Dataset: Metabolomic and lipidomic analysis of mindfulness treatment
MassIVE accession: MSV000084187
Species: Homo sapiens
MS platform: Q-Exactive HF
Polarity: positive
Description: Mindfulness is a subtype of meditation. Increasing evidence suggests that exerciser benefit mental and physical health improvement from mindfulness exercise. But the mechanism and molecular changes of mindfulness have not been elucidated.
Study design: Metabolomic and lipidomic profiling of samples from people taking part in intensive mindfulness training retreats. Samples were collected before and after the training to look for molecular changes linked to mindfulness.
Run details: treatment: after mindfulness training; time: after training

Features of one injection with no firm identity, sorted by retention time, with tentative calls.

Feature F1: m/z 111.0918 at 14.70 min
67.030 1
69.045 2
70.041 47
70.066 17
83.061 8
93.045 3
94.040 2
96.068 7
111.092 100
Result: Best ion formula, uncertain: C6H11N2+.

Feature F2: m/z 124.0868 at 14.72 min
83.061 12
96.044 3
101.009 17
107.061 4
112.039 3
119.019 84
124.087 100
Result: Best ion formula, uncertain: C6H10N3+. The call may need more than this one scan.

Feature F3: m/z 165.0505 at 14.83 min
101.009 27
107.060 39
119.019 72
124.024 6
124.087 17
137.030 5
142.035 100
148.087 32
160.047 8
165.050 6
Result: Probably not a sample metabolite as such: magnesium adduct ion, MgC6H9N2O2+. Estimated probability 0.51.

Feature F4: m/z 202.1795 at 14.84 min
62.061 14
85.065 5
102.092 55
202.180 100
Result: Tentatively 4-Hydroxy-1-(2-hydroxyethyl)-2,2,6,6-tetramethylpiperidine, CC1(C)CC(O)CC(C)(C)N1CCO or a related isomer (C11H23NO2, [M+H]+). Estimated probability 0.53.
Peak formulas, by exact mass: 62.061: C2H8NO+ | 85.065: C5H9O+ | 102.092: C5H12NO+ | 202.180: C11H24NO2+ (precursor)
Chance of each structure for C11H23NO2 [M+H]+: 4-Hydroxy-1-(2-hydroxyethyl)-2,2,6,6-tetramethylpiperidine, CC1(C)CC(O)CC(C)(C)N1CCO, p=0.39 | 1-(2-hydroxyethyl)-2,2,5,6-tetramethylpiperidin-4-ol, CC1C(O)CC(C)(C)N(CCO)C1C, p=0.04 | 1-(2-hydroxyethyl)-2,2,5,5-tetramethylpiperidin-4-ol, CC1(C)CN(CCO)C(C)(C)CC1O, p=0.04 | something else, p=0.53

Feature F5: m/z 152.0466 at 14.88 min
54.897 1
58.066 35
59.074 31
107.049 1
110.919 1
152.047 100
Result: By mass alone: 58.066 C3H8N+. Formula candidates: C4H11NO3P+ 0.52.

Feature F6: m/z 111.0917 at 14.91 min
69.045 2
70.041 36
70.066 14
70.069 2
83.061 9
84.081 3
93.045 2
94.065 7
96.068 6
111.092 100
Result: Best ion formula, uncertain: C6H11N2+. Estimated probability 0.80.
Peak formulas, by exact mass: 69.045: C3H5N2+ | 70.066: C4H8N+ | 83.061: C4H7N2+ | 84.081: C5H10N+ | 94.065: C6H8N+ | 111.092: C6H11N2+ (precursor)

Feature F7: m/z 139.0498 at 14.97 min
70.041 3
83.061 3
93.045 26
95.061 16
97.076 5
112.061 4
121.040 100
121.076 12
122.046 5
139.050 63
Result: Likely Urocanic acid, O=C(O)C=Cc1cnc[nH]1 or a close isomer (C6H6N2O2, [M+H]+). Class: Azoles. Estimated probability 0.74.
Peak formulas, by exact mass: 93.045: C5H5N2+ | 95.061: C5H7N2+ | 121.040: C6H5N2O+ | 139.050: C6H7N2O2+ (precursor)
Chance of each structure for C6H6N2O2 [M+H]+: Urocanic acid, O=C(O)C=Cc1cnc[nH]1, p=0.50 | something else, p=0.50

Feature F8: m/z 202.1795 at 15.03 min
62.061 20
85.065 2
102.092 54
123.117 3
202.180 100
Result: Tentatively 4-Hydroxy-1-(2-hydroxyethyl)-2,2,6,6-tetramethylpiperidine, CC1(C)CC(O)CC(C)(C)N1CCO or a related isomer (C11H23NO2, [M+H]+). Class: Piperidines. Estimated probability 0.53.
Peak formulas, by exact mass: 62.061: C2H8NO+ | 85.065: C5H9O+ | 102.092: C5H12NO+ | 123.117: C9H15+ | 202.180: C11H24NO2+ (precursor)
Chance of each structure for C11H23NO2 [M+H]+: 4-Hydroxy-1-(2-hydroxyethyl)-2,2,6,6-tetramethylpiperidine, CC1(C)CC(O)CC(C)(C)N1CCO, p=0.39 | 1-(2-hydroxyethyl)-2,2,5,6-tetramethylpiperidin-4-ol, CC1C(O)CC(C)(C)N(CCO)C1C, p=0.04 | 1-(2-hydroxyethyl)-2,2,5,5-tetramethylpiperidin-4-ol, CC1(C)CN(CCO)C(C)(C)CC1O, p=0.04 | something else, p=0.53

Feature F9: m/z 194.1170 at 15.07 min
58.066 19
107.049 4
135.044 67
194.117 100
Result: [M]+ of C11H16NO2; best candidate, uncertain: (4-carboxyphenyl)methyl-trimethylazanium, C[N+](C)(C)Cc1ccc(C(=O)O)cc1. Estimated probability 0.58.
Peak formulas, by exact mass: 58.066: C3H8N+ | 107.049: C7H7O+ | 135.044: C8H7O2+ | 194.117: C11H16NO2+ (precursor)
Chance of each structure for C11H16NO2 [M]+: (4-carboxyphenyl)methyl-trimethylazanium, C[N+](C)(C)Cc1ccc(C(=O)O)cc1, p=0.58 | (3-carboxyphenyl)methyl-trimethylazanium, C[N+](C)(C)Cc1cccc(C(=O)O)c1, p=0.06 | something else, p=0.36

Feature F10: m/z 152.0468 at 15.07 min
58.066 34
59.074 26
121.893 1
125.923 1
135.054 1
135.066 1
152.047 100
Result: By mass alone: 58.066 C3H8N+. Formula candidates: C4H11NO3P+ 0.31.

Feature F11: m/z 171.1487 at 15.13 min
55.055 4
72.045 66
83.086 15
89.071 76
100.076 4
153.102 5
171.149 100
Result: Ion C9H19N2O+, likely [M+H]+ of C9H18N2O; structure open. Estimated probability 0.90.
Peak formulas, by exact mass: 55.055: C4H7+ | 72.045: C3H6NO+ | 83.086: C6H11+ | 89.071: C3H9N2O+ | 100.076: C5H10NO+ | 171.149: C9H19N2O+ (precursor)
Chance of each structure for C9H18N2O [M+H]+: 3-Cyclohexyl-1,1-dimethylurea, CN(C)C(=O)NC1CCCCC1, p=0.28 | something else, p=0.72

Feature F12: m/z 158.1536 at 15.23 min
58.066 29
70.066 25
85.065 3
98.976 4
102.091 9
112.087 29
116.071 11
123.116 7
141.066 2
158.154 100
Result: Ion C9H20NO+, likely [M+H]+ of C9H19NO; structure open. Estimated probability 0.85.
Peak formulas, by exact mass: 58.066: C3H8N+ | 70.066: C4H8N+ | 85.065: C5H9O+ | 102.091: C5H12NO+ | 123.116: C9H15+ | 158.154: C9H20NO+ (precursor)
Chance of each structure for C9H19NO [M+H]+: 2,2,6,6-Tetramethyl-4-piperidinol, CC1(C)CC(O)CC(C)(C)N1, p=0.28 | something else, p=0.72

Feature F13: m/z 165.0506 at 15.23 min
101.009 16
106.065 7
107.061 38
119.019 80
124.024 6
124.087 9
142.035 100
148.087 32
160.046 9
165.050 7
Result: Probably not a sample metabolite as such: magnesium adduct ion, MgC6H9N2O2+. Estimated probability 0.51.

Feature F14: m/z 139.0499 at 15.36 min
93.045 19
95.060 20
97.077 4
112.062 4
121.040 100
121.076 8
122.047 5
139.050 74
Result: [M+H]+ of C6H6N2O2; best candidate, uncertain: Urocanic acid, O=C(O)C=Cc1cnc[nH]1. Class: Azoles. Estimated probability 0.50.
Peak formulas, by exact mass: 93.045: C5H5N2+ | 95.060: C5H7N2+ | 121.040: C6H5N2O+ | 139.050: C6H7N2O2+ (precursor)
Chance of each structure for C6H6N2O2 [M+H]+: Urocanic acid, O=C(O)C=Cc1cnc[nH]1, p=0.50 | something else, p=0.50

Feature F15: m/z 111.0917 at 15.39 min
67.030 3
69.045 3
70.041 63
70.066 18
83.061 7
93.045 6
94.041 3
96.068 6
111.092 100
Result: Best ion formula, uncertain: C6H11N2+.

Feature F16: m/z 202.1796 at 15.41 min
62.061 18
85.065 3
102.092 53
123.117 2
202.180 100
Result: Tentatively 4-Hydroxy-1-(2-hydroxyethyl)-2,2,6,6-tetramethylpiperidine, CC1(C)CC(O)CC(C)(C)N1CCO or a related isomer (C11H23NO2, [M+H]+). Class: Piperidines. Estimated probability 0.53.
Peak formulas, by exact mass: 62.061: C2H8NO+ | 85.065: C5H9O+ | 102.092: C5H12NO+ | 202.180: C11H24NO2+ (precursor)
Chance of each structure for C11H23NO2 [M+H]+: 4-Hydroxy-1-(2-hydroxyethyl)-2,2,6,6-tetramethylpiperidine, CC1(C)CC(O)CC(C)(C)N1CCO, p=0.39 | 1-(2-hydroxyethyl)-2,2,5,6-tetramethylpiperidin-4-ol, CC1C(O)CC(C)(C)N(CCO)C1C, p=0.04 | 1-(2-hydroxyethyl)-2,2,5,5-tetramethylpiperidin-4-ol, CC1(C)CN(CCO)C(C)(C)CC1O, p=0.04 | something else, p=0.53

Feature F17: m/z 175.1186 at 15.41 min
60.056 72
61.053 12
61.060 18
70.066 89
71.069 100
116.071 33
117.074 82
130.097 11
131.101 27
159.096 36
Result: Composition C6H15N4O2+; not identified further. Some main peaks are unassigned, so the spectrum may be mixed.

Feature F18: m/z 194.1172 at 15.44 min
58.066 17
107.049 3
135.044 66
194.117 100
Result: [M]+ of C11H16NO2; best candidate, uncertain: (4-carboxyphenyl)methyl-trimethylazanium, C[N+](C)(C)Cc1ccc(C(=O)O)cc1. Estimated probability 0.58.
Peak formulas, by exact mass: 58.066: C3H8N+ | 107.049: C7H7O+ | 135.044: C8H7O2+ | 194.117: C11H16NO2+ (precursor)
Chance of each structure for C11H16NO2 [M]+: (4-carboxyphenyl)methyl-trimethylazanium, C[N+](C)(C)Cc1ccc(C(=O)O)cc1, p=0.58 | (3-carboxyphenyl)methyl-trimethylazanium, C[N+](C)(C)Cc1cccc(C(=O)O)c1, p=0.06 | something else, p=0.36

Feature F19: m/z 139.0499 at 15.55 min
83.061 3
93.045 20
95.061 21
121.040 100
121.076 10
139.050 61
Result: [M+H]+ of C6H6N2O2; best candidate, uncertain: Urocanic acid, O=C(O)C=Cc1cnc[nH]1. Class: Azoles. Estimated probability 0.50.
Peak formulas, by exact mass: 93.045: C5H5N2+ | 95.061: C5H7N2+ | 121.040: C6H5N2O+ | 139.050: C6H7N2O2+ (precursor)
Chance of each structure for C6H6N2O2 [M+H]+: Urocanic acid, O=C(O)C=Cc1cnc[nH]1, p=0.50 | something else, p=0.50

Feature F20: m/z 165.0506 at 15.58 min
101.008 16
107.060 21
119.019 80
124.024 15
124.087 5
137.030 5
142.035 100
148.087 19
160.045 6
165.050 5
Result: Probably not a sample metabolite as such: magnesium adduct ion, MgC6H9N2O2+. Estimated probability 0.51.

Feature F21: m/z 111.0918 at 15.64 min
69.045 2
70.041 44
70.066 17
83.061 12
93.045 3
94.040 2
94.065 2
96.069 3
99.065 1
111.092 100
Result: Best ion formula, uncertain: C6H11N2+.

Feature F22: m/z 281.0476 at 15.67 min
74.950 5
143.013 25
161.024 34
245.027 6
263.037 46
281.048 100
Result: Probably not a sample metabolite as such: calcium adduct ion, CaC15H13O3+. Estimated probability 0.80.

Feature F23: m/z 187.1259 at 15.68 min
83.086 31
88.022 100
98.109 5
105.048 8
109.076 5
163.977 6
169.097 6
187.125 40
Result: Tentatively 3-cyclohexyl-1,1-dimethylthiourea, CN(C)C(=S)NC1CCCCC1 or a related isomer (C9H18N2S, [M+H]+). Estimated probability 0.52.
Peak formulas, by exact mass: 83.086: C6H11+ | 88.022: C3H6NS+ | 105.048: C3H9N2S+ | 109.076: C6H9N2+ | 187.125: C9H19N2S+ (precursor)
Chance of each structure for C9H18N2S [M+H]+: 3-cyclohexyl-1,1-dimethylthiourea, CN(C)C(=S)NC1CCCCC1, p=0.43 | something else, p=0.57

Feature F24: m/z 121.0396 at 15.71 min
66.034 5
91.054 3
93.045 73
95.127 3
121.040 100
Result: Ion C6H5N2O+, likely [M+H]+ of C6H4N2O; structure open. Estimated probability 0.85.
Peak formulas, by exact mass: 66.034: C4H4N+ | 93.045: C5H5N2+ | 121.040: C6H5N2O+ (precursor)

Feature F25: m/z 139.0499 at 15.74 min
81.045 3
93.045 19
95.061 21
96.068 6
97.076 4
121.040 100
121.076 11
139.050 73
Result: [M+H]+ of C6H6N2O2; best candidate, uncertain: Urocanic acid, O=C(O)C=Cc1cnc[nH]1. Class: Azoles. Estimated probability 0.50.
Peak formulas, by exact mass: 93.045: C5H5N2+ | 95.061: C5H7N2+ | 121.040: C6H5N2O+ | 139.050: C6H7N2O2+ (precursor)
Chance of each structure for C6H6N2O2 [M+H]+: Urocanic acid, O=C(O)C=Cc1cnc[nH]1, p=0.50 | something else, p=0.50

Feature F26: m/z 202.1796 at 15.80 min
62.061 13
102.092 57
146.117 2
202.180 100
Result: Tentatively 4-Hydroxy-1-(2-hydroxyethyl)-2,2,6,6-tetramethylpiperidine, CC1(C)CC(O)CC(C)(C)N1CCO or a related isomer (C11H23NO2, [M+H]+). Class: Piperidines. Estimated probability 0.53.
Peak formulas, by exact mass: 62.061: C2H8NO+ | 102.092: C5H12NO+ | 202.180: C11H24NO2+ (precursor)
Chance of each structure for C11H23NO2 [M+H]+: 4-Hydroxy-1-(2-hydroxyethyl)-2,2,6,6-tetramethylpiperidine, CC1(C)CC(O)CC(C)(C)N1CCO, p=0.39 | 1-(2-hydroxyethyl)-2,2,5,6-tetramethylpiperidin-4-ol, CC1C(O)CC(C)(C)N(CCO)C1C, p=0.04 | 1-(2-hydroxyethyl)-2,2,5,5-tetramethylpiperidin-4-ol, CC1(C)CN(CCO)C(C)(C)CC1O, p=0.04 | something else, p=0.53

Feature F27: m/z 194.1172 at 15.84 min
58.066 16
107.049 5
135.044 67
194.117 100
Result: [M]+ of C11H16NO2; best candidate, uncertain: (4-carboxyphenyl)methyl-trimethylazanium, C[N+](C)(C)Cc1ccc(C(=O)O)cc1. Estimated probability 0.58.
Peak formulas, by exact mass: 58.066: C3H8N+ | 107.049: C7H7O+ | 135.044: C8H7O2+ | 194.117: C11H16NO2+ (precursor)
Chance of each structure for C11H16NO2 [M]+: (4-carboxyphenyl)methyl-trimethylazanium, C[N+](C)(C)Cc1ccc(C(=O)O)cc1, p=0.58 | (3-carboxyphenyl)methyl-trimethylazanium, C[N+](C)(C)Cc1cccc(C(=O)O)c1, p=0.06 | something else, p=0.36

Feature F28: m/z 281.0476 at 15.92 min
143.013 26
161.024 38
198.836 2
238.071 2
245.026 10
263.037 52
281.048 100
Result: Probably not a sample metabolite as such: calcium adduct ion, CaC15H13O3+. Estimated probability 0.80.

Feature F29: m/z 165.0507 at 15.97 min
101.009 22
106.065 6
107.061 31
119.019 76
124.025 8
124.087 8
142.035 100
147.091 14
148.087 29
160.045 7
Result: Probably not a sample metabolite as such: magnesium adduct ion, MgC6H9N2O2+. Estimated probability 0.51.

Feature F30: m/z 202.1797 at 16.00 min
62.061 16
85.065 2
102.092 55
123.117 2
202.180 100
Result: Tentatively 4-Hydroxy-1-(2-hydroxyethyl)-2,2,6,6-tetramethylpiperidine, CC1(C)CC(O)CC(C)(C)N1CCO or a related isomer (C11H23NO2, [M+H]+). Class: Piperidines. Estimated probability 0.53.
Peak formulas, by exact mass: 62.061: C2H8NO+ | 102.092: C5H12NO+ | 202.180: C11H24NO2+ (precursor)
Chance of each structure for C11H23NO2 [M+H]+: 4-Hydroxy-1-(2-hydroxyethyl)-2,2,6,6-tetramethylpiperidine, CC1(C)CC(O)CC(C)(C)N1CCO, p=0.39 | 1-(2-hydroxyethyl)-2,2,5,6-tetramethylpiperidin-4-ol, CC1C(O)CC(C)(C)N(CCO)C1C, p=0.04 | 1-(2-hydroxyethyl)-2,2,5,5-tetramethylpiperidin-4-ol, CC1(C)CN(CCO)C(C)(C)CC1O, p=0.04 | something else, p=0.53

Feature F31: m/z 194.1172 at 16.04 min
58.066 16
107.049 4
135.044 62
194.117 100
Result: [M]+ of C11H16NO2; best candidate, uncertain: (4-carboxyphenyl)methyl-trimethylazanium, C[N+](C)(C)Cc1ccc(C(=O)O)cc1. Estimated probability 0.58.
Peak formulas, by exact mass: 58.066: C3H8N+ | 107.049: C7H7O+ | 135.044: C8H7O2+ | 194.117: C11H16NO2+ (precursor)
Chance of each structure for C11H16NO2 [M]+: (4-carboxyphenyl)methyl-trimethylazanium, C[N+](C)(C)Cc1ccc(C(=O)O)cc1, p=0.58 | (3-carboxyphenyl)methyl-trimethylazanium, C[N+](C)(C)Cc1cccc(C(=O)O)c1, p=0.06 | something else, p=0.36

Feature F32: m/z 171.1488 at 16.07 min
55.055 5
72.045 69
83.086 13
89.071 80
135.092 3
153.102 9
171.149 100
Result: Ion C9H19N2O+, likely [M+H]+ of C9H18N2O; structure open. Estimated probability 0.90.
Peak formulas, by exact mass: 55.055: C4H7+ | 72.045: C3H6NO+ | 83.086: C6H11+ | 89.071: C3H9N2O+ | 171.149: C9H19N2O+ (precursor)
Chance of each structure for C9H18N2O [M+H]+: 3-Cyclohexyl-1,1-dimethylurea, CN(C)C(=O)NC1CCCCC1, p=0.28 | something else, p=0.72

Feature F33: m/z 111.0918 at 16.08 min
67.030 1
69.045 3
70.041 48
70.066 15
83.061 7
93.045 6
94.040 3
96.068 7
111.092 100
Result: Best ion formula, uncertain: C6H11N2+.

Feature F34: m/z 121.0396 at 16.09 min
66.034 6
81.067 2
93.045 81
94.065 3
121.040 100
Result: Ion C6H5N2O+, likely [M+H]+ of C6H4N2O; structure open. Estimated probability 0.78.
Peak formulas, by exact mass: 66.034: C4H4N+ | 93.045: C5H5N2+ | 121.040: C6H5N2O+ (precursor)
